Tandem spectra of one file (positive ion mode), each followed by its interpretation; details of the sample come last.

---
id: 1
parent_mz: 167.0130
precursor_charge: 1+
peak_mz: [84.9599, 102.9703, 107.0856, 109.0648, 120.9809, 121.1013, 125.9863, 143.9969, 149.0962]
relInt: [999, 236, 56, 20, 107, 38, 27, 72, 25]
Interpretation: Reads as inorganic or metal-containing ion. RT 405 s.

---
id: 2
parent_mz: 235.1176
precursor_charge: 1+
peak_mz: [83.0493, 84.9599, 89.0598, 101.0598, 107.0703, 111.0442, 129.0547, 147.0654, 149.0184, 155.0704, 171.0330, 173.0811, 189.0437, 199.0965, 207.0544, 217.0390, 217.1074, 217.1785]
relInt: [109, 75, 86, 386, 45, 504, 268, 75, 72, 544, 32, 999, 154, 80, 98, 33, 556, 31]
label: ["C5H7O+", null, "C4H9O2+", "C5H9O2+", "C4H11O3+", "C6H7O2+", "C6H9O3+", "C6H11O4+ (C4H8O2 lost)", null, "C8H11O3+ (C2H8O3 lost)", null, "C8H13O4+ (C2H6O2 lost)", null, "C10H15O4+ (2 H2O lost)", null, null, "C10H17O5+ (H2O lost)", null]
Interpretation: Tentatively 6-[2-(2-hydroxyethoxy)ethoxy]-6-oxohexanoic acid, O=C(O)CCCCC(=O)OCCOCCO (C10H18O6, [M+H]+). RT 405 s.
Ranked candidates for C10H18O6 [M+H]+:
- 6-[2-(2-hydroxyethoxy)ethoxy]-6-oxohexanoic acid, O=C(O)CCCCC(=O)OCCOCCO (0.53)
- bis(2-hydroxyethyl) hexanedioate, O=C(CCCCC(=O)OCCO)OCCO (0.18)
- something else (0.29)

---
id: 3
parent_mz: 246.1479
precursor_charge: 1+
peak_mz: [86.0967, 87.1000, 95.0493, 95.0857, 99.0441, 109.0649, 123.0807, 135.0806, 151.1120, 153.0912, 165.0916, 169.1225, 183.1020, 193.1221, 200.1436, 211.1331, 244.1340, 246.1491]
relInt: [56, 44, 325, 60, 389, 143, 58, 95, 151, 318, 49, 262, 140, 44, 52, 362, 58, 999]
label: ["C5H12N+", null, "C6H7O+", "C7H11+", "C5H7O2+", "C7H9O+", "C8H11O+", "C9H11O+", "C10H15O+ (C5H5NO lost)", "C9H13O2+ (C6H7N lost)", "C10H13O2+ (C5H7N lost)", "C10H17O2+ (C5H3N lost)", null, "C12H17O2+ (C3H3N lost)", "C14H18N+ (CH2O2 lost)", null, null, "precursor"]
Interpretation: Best ion formula, uncertain: C15H20NO2+. RT 406 s.

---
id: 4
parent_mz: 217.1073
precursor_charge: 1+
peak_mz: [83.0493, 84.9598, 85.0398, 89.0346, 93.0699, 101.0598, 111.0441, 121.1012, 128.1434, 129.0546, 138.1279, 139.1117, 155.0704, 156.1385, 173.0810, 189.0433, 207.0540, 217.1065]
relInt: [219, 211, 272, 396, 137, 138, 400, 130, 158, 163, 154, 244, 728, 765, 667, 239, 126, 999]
label: ["C5H7O+", null, null, null, "C7H9+", "C5H9O2+", "C6H7O2+", "C9H13+ (CH4O5 lost)", null, "C6H9O3+ (C4H8O2 lost)", null, "C9H15O+ (CH2O4 lost)", "C8H11O3+ (C2H6O2 lost)", null, "C8H13O4+ (C2H4O lost)", null, null, "precursor"]
Interpretation: Ion formula C10H17O5+; adduct and structure open. This scan alone may not settle the call. RT 406 s.

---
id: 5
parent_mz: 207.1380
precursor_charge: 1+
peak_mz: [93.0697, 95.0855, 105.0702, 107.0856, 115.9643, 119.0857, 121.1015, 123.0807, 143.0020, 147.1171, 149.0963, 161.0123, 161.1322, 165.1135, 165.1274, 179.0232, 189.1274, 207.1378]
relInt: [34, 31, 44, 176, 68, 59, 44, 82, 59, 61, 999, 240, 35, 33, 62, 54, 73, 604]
label: [null, null, "C8H9+", "C8H11+", null, "C9H11+ (C4H8O2 lost)", "C9H13+ (C4H6O2 lost)", "C8H11O+ (C5H8O lost)", null, "C11H15+ (C2H4O2 lost)", "C10H13O+ (C3H6O lost)", null, null, null, "C11H17O+ (C2H2O lost)", null, "C13H17O+ (H2O lost)", "precursor"]
Interpretation: Ion formula C13H19O2+; adduct and structure open. This scan alone may not settle the call. RT 406 s.
Ranked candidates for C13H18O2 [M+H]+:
- 4-Oxo-b-ionone, CC(=O)C=CC1=C(C)C(=O)CCC1(C)C (0.15)
- 1-(2,5,5-trimethylcyclohexa-1,3-dien-1-yl)butane-1,3-dione, CC(=O)CC(=O)C1=C(C)C=CC(C)(C)C1 (0.07)
- CC(=O)CC=C1C(C(C)=O)=CCC1(C)C (0.06)
- something else (0.72)

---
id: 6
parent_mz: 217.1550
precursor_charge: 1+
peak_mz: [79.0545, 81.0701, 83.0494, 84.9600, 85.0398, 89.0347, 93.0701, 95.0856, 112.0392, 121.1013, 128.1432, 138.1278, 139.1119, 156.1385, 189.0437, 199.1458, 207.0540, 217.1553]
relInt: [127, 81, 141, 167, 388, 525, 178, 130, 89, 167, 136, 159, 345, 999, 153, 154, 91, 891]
label: ["C6H7+", "C6H9+", "C5H7O+", null, "C3H5N2O+", "C2H5N2O2+", "C7H9+", "C7H11+", "C5H6NO2+", "C9H13+ (CH8N2O3 lost)", "C8H18N+ (C2H3NO3 lost)", "C9H16N+ (CH5NO3 lost)", "C9H15O+ (CH6N2O2 lost)", "C9H18NO+ (CH3NO2 lost)", null, null, null, "precursor"]
Interpretation: Ion C10H21N2O3+, likely [M+H]+ of C10H20N2O3; structure open. RT 408 s.

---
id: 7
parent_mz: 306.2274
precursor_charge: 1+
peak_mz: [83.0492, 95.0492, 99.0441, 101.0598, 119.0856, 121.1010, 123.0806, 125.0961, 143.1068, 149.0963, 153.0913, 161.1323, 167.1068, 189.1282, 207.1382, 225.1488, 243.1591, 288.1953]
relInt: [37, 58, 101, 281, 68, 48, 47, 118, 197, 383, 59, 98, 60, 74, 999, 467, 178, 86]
label: [null, "C6H7O+", "C5H7O2+", "C5H9O2+", "C9H11+", "C9H13+", "C8H11O+", "C8H13O+", "C8H15O2+", "C10H13O+", "C9H13O2+", "C12H17+", "C10H15O2+", "C13H17O+", "C13H19O2+ (C2H13NO3 lost)", "C13H21O3+ (C2H11NO2 lost)", "C13H23O4+ (C2H9NO lost)", null]
Interpretation: Ion C15H32NO5+, likely [M+NH4]+ of C15H28O5; structure open. RT 408 s.

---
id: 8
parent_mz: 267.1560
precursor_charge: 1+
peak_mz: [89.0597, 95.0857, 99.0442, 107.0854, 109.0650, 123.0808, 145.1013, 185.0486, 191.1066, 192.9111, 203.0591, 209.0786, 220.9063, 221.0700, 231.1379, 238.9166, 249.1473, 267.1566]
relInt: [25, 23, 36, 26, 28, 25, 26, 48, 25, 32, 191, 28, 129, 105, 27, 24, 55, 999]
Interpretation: Ion formula C13H24NaO4+; adduct and structure open. This scan alone may not settle the call. RT 409 s.

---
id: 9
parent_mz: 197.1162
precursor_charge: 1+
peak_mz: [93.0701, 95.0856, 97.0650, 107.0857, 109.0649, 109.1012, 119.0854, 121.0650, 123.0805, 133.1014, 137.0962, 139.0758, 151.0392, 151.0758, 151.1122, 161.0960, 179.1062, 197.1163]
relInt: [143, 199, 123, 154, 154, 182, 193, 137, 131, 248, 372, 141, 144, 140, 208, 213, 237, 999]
label: ["C7H9+", "C7H11+", "C6H9O+", "C8H11+ (C3H6O3 lost)", "C7H9O+ (C4H8O2 lost)", "C8H13+ (C3H4O3 lost)", "C9H11+ (C2H6O3 lost)", "C8H9O+ (C3H8O2 lost)", "C8H11O+ (C3H6O2 lost)", "C10H13+ (CH2O2 + H2O lost)", "C9H13O+ (C2H4O2 lost)", "C8H11O2+ (C3H6O lost)", null, "C9H11O2+ (C2H6O lost)", "C10H15O+ (CH2O2 lost)", "C11H13O+ (2 H2O lost)", "C11H15O2+ (H2O lost)", "precursor"]
Interpretation: Ion C11H17O3+, likely [M+H]+ of C11H16O3; structure open. RT 409 s.
Ranked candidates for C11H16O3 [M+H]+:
- Loliolide, CC1(C)CC(O)CC2(C)OC(=O)C=C12 (0.14)
- something else (0.86)

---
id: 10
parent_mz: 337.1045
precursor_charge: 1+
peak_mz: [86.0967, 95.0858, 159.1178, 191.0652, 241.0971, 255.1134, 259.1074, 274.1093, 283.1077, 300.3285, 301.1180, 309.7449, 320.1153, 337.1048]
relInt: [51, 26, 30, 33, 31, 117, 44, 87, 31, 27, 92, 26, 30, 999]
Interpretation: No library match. No formula scored well. Small ions: 95.0858 C7H11+, 86.0967 C5H12N+. Possible markers: 86.0967 (leucine or isoleucine immonium). RT 410 s.

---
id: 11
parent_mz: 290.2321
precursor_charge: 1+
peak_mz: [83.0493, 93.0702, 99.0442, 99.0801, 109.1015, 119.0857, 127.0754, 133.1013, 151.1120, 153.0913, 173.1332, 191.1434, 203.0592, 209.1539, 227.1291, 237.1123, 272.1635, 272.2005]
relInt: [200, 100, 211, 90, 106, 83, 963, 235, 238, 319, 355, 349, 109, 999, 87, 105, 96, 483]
label: ["C5H7O+", "C7H9+", "C5H7O2+", "C6H11O+", "C8H13+", "C9H11+", "C7H11O2+", "C10H13+", "C10H15O+", "C9H13O2+", "C13H17+", "C13H19O+ (C2H13NO3 lost)", null, "C13H21O2+ (C2H11NO2 lost)", null, null, null, null]
Interpretation: Best ion formula, uncertain: C15H32NO4+. RT 413 s.

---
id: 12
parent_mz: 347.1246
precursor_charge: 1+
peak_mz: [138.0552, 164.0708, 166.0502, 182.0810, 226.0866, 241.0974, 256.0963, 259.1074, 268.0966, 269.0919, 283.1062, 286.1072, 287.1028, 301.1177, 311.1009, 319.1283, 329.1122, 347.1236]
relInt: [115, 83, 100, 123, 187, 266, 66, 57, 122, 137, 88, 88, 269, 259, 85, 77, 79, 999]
label: ["C7H8NO2+", "C9H10NO2+", "C8H8NO3+", "C9H12NO3+", "C14H12NO2+", "C14H13N2O2+", "C15H14NO3+ (C2H5NO3 lost)", "C14H15N2O3+ (C3H4O3 lost)", "C16H14NO3+ (CH5NO3 lost)", "C15H13N2O3+ (C2H6O3 lost)", "C16H15N2O3+ (CH2O2 + H2O lost)", "C16H16NO4+ (CH3NO2 lost)", "C15H15N2O4+ (C2H4O2 lost)", "C16H17N2O4+ (CH2O2 lost)", "C17H15N2O4+ (2 H2O lost)", "C16H19N2O5+ (CO lost)", "C17H17N2O5+ (H2O lost)", "precursor"]
Interpretation: Ion C17H19N2O6+, likely [M+H]+ of C17H18N2O6; structure open. RT 414 s.

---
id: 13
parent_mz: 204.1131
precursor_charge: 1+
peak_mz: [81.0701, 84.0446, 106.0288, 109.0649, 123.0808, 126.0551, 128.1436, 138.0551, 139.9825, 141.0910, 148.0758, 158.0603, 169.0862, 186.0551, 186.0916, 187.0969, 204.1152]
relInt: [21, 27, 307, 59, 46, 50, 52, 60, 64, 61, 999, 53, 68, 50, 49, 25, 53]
label: [null, null, "C6H4NO+ (C5H10N2 lost)", "C7H9O+ (C4H5N3 lost)", "C8H11O+ (C3H3N3 lost)", null, null, null, null, null, "C9H10NO+ (C2H4N2 lost)", "C10H8NO+ (CH6N2 lost)", null, null, null, null, "precursor"]
Interpretation: Ion C11H14N3O+, likely [M+H]+ of C11H13N3O; structure open. RT 414 s.

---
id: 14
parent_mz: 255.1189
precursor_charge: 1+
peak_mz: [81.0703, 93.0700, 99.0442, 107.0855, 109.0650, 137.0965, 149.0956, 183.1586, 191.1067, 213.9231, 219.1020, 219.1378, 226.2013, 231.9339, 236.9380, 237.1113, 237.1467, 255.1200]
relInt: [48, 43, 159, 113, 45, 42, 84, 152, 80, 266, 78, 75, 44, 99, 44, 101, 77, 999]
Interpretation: Best ion formula, uncertain: C11H20NaO5+. This scan alone may not settle the call. RT 414 s.

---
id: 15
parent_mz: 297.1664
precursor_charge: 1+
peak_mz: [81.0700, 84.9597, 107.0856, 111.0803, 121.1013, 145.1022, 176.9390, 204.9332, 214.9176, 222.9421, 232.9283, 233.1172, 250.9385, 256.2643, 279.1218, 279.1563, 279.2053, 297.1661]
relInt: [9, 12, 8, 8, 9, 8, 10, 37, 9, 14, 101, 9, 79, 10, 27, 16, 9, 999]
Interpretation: Reads as inorganic or metal-containing ion. RT 415 s.

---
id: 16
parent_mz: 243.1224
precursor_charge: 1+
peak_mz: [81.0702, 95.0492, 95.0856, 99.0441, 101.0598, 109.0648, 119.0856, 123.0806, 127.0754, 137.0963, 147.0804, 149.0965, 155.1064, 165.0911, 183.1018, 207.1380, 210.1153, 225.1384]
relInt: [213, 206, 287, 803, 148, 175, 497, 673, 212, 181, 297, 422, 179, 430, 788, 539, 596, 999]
label: ["C6H9+", "C6H7O+", "C7H11+", "C5H7O2+", "C5H9O2+", "C7H9O+", "C9H11+", "C8H11O+", "C7H11O2+", "C9H13O+", "C10H11O+ (C2H8O4 lost)", "C10H13O+ (C2H6O4 lost)", "C9H15O2+ (C3H4O3 lost)", "C10H13O2+ (C2H6O3 lost)", "C10H15O3+ (C2H4O2 lost)", null, null, null]
Interpretation: Ion C12H19O5+, likely [M+H]+ of C12H18O5; structure open. RT 415 s.

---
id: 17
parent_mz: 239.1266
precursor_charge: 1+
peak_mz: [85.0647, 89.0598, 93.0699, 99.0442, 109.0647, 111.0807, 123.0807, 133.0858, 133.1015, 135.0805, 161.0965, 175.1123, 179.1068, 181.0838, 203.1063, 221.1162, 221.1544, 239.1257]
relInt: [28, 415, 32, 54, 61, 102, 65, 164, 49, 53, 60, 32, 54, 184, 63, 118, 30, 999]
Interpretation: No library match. No formula scored well. Neutral losses: H2O to 221.1162, 2 H2O to 203.1063. Small ions: 133.1015 C10H13+, 123.0807 C8H11O+, 111.0807 C7H11O+, 99.0442 C5H7O2+, 93.0699 C7H9+, 89.0598 C4H9O2+. Possible markers: 89.0598 (polyethylene glycol unit). RT 418 s.

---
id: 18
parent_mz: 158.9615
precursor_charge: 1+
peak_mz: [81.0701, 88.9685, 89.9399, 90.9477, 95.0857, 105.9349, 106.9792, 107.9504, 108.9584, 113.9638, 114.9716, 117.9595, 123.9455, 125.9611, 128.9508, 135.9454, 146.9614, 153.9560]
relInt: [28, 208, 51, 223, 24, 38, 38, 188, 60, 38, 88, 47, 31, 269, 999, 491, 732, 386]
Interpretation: Reads as inorganic or metal-containing ion. RT 418 s.

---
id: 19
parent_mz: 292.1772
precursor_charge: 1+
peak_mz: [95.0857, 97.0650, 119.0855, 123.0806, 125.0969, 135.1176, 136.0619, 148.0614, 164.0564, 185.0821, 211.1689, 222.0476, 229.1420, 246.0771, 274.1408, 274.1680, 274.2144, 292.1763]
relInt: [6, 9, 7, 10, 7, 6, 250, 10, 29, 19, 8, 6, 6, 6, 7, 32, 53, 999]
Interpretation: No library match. No formula scored well. Neutral losses: H2O to 274.1680. RT 419 s.

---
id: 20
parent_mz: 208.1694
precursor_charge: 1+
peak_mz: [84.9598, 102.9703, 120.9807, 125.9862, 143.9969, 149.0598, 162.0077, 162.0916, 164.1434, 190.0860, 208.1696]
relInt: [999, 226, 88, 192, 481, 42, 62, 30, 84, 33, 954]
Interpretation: Best ion formula, uncertain: C13H22NO+. The call may need more than this one scan. Some main peaks are unassigned, so the spectrum may be mixed. RT 419 s.

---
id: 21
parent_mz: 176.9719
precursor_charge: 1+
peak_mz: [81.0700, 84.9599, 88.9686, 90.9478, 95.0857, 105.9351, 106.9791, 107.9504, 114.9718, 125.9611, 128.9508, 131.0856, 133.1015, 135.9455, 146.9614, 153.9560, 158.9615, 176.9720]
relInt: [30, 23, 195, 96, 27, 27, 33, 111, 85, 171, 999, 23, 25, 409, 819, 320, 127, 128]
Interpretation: Reads as inorganic or metal-containing ion. RT 420 s.

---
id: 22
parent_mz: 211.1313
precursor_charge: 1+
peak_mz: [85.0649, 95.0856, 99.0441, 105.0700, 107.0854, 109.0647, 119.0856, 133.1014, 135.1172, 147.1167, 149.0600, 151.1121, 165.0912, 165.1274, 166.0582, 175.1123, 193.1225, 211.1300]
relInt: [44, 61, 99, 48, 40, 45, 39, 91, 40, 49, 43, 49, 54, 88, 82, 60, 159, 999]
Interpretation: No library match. No formula scored well. Small ions: 151.1121 C10H15O+, 147.1167 C11H15+, 135.1172 C10H15+, 133.1014 C10H13+, 119.0856 C9H11+, 107.0854 C8H11+, 105.0700 C8H9+, 95.0856 C7H11+, 85.0649 C5H9O+. RT 421 s.

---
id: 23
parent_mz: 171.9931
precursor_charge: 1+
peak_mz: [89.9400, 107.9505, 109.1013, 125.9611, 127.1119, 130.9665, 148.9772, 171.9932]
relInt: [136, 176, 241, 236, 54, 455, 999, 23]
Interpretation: Reads as inorganic or metal-containing ion. RT 421 s.

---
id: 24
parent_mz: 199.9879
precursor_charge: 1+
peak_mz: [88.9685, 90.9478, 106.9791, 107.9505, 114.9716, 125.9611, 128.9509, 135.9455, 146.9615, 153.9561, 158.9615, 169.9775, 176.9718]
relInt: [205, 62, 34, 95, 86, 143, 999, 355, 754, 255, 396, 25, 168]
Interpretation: Reads as inorganic or metal-containing ion. RT 423 s.

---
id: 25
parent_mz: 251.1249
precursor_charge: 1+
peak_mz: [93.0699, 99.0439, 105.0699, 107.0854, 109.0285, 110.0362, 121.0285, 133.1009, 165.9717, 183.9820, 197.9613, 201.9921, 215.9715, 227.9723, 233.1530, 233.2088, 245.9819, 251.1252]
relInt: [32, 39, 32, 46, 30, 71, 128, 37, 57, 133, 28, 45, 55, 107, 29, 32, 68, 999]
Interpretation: Ion formula C12H20NaO4+; adduct and structure open. This ion alone may not settle the call. RT 424 s.
